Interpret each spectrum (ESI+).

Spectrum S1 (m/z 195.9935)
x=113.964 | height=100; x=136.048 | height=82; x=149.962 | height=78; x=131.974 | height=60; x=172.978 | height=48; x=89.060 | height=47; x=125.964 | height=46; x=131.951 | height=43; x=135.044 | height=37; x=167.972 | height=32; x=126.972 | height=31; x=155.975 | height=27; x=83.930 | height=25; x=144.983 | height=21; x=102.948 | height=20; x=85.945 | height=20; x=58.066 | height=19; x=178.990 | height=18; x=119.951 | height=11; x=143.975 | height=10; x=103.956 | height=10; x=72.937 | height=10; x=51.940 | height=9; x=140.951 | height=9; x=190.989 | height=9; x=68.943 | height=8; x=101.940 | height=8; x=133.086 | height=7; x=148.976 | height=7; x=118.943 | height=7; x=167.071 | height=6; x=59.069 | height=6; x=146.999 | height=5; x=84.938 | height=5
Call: Likely inorganic or metal-containing ion. Estimated probability 0.80. Observed at 7.4 min.

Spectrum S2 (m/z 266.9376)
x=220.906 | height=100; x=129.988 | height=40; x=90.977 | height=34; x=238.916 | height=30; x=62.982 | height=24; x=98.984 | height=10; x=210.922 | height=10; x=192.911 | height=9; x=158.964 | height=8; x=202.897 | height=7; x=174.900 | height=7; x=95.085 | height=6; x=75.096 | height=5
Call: Likely inorganic or metal-containing ion. Estimated probability 0.80. Observed at 7.3 min.

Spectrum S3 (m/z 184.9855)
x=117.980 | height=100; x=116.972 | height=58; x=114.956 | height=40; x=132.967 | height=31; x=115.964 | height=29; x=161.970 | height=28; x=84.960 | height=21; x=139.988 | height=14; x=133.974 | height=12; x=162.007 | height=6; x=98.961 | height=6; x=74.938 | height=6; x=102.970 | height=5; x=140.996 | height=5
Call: Likely inorganic or metal-containing ion. Estimated probability 0.80. Observed at 7.4 min.

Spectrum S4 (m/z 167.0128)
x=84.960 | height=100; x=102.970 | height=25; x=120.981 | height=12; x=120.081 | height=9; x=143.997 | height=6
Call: Likely inorganic or metal-containing ion. Estimated probability 0.80. Observed at 7.4 min.

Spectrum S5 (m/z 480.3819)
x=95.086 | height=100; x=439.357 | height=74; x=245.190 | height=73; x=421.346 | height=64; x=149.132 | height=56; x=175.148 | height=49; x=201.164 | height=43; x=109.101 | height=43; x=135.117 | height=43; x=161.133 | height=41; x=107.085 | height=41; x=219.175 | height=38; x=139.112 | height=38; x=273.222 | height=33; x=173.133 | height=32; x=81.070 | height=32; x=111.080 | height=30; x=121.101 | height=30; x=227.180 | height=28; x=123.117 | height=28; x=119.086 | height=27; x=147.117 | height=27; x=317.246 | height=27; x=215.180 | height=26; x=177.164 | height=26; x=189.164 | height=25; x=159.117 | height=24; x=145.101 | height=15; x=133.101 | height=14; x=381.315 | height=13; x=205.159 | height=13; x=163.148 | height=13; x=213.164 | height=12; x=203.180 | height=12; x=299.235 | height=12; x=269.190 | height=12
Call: Best ion formula, uncertain: C32H50NO2+. Estimated probability 0.50. Observed at 7.2 min.
Assigned peaks: 81.070 C6H9+; 95.086 C7H11+; 107.085 C8H11+; 109.101 C8H13+; 111.080 C7H11O+; 119.086 C9H11+; 121.101 C9H13+; 123.117 C9H15+; 133.101 C10H13+; 135.117 C10H15+; 139.112 C9H15O+; 145.101 C11H13+; 147.117 C11H15+; 149.132 C11H17+; 159.117 C12H15+; 161.133 C12H17+; 163.148 C12H19+; 173.133 C13H17+; 175.148 C13H19+; 177.164 C13H21+; 189.164 C14H21+; 201.164 C15H21+; 203.180 C15H23+; 205.159 C14H21O+; 213.164 C16H21+; 215.180 C16H23+; 219.175 C15H23O+; 227.180 C17H23+; 245.190 C17H25O+; 269.190 C19H25O+; 273.222 C19H29O+; 381.315 C27H41O+ (loss of C5H9NO); 421.346 C30H45O+ (loss of C2H5NO); 439.357 C30H47O2+ (loss of C2H3N)

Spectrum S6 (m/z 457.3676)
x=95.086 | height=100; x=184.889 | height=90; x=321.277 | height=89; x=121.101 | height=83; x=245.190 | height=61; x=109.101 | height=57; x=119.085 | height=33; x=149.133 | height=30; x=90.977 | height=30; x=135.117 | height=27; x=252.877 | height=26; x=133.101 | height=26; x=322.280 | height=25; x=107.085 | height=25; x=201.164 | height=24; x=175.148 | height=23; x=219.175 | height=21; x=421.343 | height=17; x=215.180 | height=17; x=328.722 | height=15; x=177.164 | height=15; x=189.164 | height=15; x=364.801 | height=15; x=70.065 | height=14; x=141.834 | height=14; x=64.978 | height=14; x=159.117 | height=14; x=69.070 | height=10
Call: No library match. Formula: undetermined. By mass alone: 159.117 C12H15+, 149.133 C11H17+, 135.117 C10H15+, 133.101 C10H13+, 121.101 C9H13+, 119.085 C9H11+, 109.101 C8H13+, 107.085 C8H11+, 95.086 C7H11+, 70.065 C4H8N+, 69.070 C5H9+. Observed at 7.2 min.

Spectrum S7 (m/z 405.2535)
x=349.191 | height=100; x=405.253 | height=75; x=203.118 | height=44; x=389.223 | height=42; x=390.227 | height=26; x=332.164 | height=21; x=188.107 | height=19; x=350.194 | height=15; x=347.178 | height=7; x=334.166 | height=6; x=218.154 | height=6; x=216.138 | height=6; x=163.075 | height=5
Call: Best ion formula, uncertain: C26H33N2O2+. Estimated probability 0.74. Observed at 7.2 min.
Assigned peaks: 163.075 C10H11O2+; 188.107 C12H14NO+; 203.118 C12H15N2O+; 216.138 C14H18NO+; 218.154 C14H20NO+; 332.164 C22H22NO2+ (loss of C4H11N); 349.191 C22H25N2O2+ (loss of C4H8); 389.223 C25H29N2O2+ (loss of CH4); 405.253 precursor

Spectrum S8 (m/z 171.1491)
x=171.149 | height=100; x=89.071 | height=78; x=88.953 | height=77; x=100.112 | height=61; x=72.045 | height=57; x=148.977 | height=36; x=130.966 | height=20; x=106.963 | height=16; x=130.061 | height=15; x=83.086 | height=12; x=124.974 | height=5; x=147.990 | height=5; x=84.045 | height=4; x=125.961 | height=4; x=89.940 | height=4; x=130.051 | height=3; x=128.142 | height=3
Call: Likely formula C9H18N2O ([M+H]+, ion C9H19N2O+). Estimated probability 0.89. Observed at 7.4 min.
Assigned peaks: 72.045 C3H6NO+ (loss of C6H13N); 83.086 C6H11+ (loss of C3H8N2O); 84.045 C4H6NO+ (loss of C5H13N); 89.071 C3H9N2O+ (loss of C6H10); 100.112 C6H14N+ (loss of C3H5NO); 171.149 precursor
Possible structures for C9H18N2O [M+H]+ (probability): 3-Cyclohexyl-1,1-dimethylurea, CN(C)C(=O)NC1CCCCC1, p=0.32; 1-Cyclohexyl-3-ethylurea, CCNC(=O)NC1CCCCC1, p=0.04; other, p=0.64

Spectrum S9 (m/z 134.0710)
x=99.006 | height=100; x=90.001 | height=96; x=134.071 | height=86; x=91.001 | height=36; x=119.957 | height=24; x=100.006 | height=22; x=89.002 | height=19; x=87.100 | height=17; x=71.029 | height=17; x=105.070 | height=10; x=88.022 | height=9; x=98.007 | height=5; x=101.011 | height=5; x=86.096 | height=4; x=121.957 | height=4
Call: Composition C7H8N3+; not identified further. This scan alone may not settle the call. Much of the strong signal is not assigned to this ion. Observed at 7.3 min.

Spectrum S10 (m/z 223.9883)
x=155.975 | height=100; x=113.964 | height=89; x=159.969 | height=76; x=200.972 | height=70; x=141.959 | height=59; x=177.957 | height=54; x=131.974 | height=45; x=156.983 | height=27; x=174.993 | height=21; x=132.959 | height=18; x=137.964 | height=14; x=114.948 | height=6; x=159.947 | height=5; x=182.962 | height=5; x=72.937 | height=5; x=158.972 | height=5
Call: Likely inorganic or metal-containing ion. Estimated probability 0.80. Observed at 7.4 min.

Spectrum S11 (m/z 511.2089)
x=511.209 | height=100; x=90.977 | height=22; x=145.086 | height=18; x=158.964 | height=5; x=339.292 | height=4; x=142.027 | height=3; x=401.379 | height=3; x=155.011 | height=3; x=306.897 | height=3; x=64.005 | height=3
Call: Best ion formula, uncertain: C30H32NaO6+. This scan alone may not settle the call. Observed at 7.4 min.

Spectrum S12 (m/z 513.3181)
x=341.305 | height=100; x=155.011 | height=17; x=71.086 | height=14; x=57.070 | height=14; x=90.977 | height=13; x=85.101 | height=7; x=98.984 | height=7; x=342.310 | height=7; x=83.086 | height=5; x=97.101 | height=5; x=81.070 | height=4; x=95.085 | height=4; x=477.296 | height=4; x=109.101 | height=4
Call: Probably LPG 18:0, C24H49O9P, as [M+H]+. Estimated probability 0.71. Observed at 7.2 min.
Assigned peaks: 57.070 C4H9+; 71.086 C5H11+; 81.070 C6H9+; 83.086 C6H11+; 85.101 C6H13+; 95.085 C7H11+; 97.101 C7H13+; 98.984 H4O4P+; 109.101 C8H13+; 155.011 C3H8O5P+; 341.305 C21H41O3+; 477.296 C24H46O7P+ (loss of 2 H2O)

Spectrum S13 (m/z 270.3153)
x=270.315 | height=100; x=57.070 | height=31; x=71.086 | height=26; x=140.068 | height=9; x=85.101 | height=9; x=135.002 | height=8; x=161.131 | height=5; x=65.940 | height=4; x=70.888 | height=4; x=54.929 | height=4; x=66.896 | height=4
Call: Composition C18H40N+; not identified further. Likely class: Organonitrogen compounds. This scan alone may not settle the call. Estimated probability 0.98. Observed at 7.1 min.
Assigned peaks: 57.070 C4H9+; 71.086 C5H11+; 85.101 C6H13+; 270.315 precursor

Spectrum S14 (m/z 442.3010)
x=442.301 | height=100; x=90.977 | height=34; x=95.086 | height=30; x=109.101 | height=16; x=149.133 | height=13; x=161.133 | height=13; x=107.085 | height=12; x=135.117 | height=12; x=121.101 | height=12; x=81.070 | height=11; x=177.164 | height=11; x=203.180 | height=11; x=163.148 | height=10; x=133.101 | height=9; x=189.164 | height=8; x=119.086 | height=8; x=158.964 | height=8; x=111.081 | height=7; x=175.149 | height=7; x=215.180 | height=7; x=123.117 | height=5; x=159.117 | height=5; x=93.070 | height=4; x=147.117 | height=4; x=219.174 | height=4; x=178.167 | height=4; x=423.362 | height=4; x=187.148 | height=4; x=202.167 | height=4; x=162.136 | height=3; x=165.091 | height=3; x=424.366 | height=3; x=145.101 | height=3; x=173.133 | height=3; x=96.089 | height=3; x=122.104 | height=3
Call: Best ion formula, uncertain: C26H42NaO4+. The selected precursor is its M+1 isotope peak. Estimated probability 0.66. Observed at 7.2 min.

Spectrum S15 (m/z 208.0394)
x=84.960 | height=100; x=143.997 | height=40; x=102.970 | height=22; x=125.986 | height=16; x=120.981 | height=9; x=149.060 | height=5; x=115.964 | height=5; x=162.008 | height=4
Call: Reads as calcium adduct ion (CaC7H10N3O2+). Estimated probability 0.80. Observed at 7.3 min.

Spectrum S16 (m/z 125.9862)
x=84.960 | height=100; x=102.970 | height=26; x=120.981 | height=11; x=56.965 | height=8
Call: Reads as calcium adduct ion (CaC3H4NO2+). Estimated probability 0.65. Observed at 7.2 min.
